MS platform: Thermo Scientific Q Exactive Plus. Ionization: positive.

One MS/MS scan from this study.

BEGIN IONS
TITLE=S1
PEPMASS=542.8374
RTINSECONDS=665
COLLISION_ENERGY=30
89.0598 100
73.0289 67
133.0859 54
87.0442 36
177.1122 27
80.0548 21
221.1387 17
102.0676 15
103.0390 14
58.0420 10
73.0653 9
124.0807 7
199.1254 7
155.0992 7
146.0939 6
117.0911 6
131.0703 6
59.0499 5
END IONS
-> By mass alone: 131.0703 C6H11O3+, 117.0911 C6H13O2+, 103.0390 C4H7O3+, 89.0598 C4H9O2+, 87.0442 C4H7O2+, 73.0653 C4H9O+, 73.0289 C3H5O2+, 59.0499 C3H7O+. Commonly read as 89.0598 (polyethylene glycol unit), though other structures fit. The spectrum may be mixed.
